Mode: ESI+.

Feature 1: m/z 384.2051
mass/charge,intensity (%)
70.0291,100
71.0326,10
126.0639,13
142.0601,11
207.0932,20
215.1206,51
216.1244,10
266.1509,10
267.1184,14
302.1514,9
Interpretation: Fragments with one fitting formula: 70.0291 C3H4NO+. RT = 210 s

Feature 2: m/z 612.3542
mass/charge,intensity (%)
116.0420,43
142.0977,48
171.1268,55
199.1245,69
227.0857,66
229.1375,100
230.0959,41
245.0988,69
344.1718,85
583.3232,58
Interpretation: Fragments with one fitting formula: 142.0977 C6H12N3O+. RT = 214 s

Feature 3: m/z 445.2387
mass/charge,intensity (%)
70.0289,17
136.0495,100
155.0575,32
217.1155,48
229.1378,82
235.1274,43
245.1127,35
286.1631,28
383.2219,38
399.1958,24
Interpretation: Reads as magnesium adduct ion (MgC17H38N2O8Na+). RT = 203 s

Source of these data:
Organism or sample type: Roseomonas sp.
Instrument: impact HD
Preparation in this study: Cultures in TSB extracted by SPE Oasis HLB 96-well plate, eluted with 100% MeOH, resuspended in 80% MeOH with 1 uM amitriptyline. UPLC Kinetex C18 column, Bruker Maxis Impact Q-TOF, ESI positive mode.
Extract: SPE HLB, 100% MeOH elution
Material: culture extract of skin isolate
Medium: TSB
Setting: human skin isolate
Dataset: Human Skin Microbiome Isolates
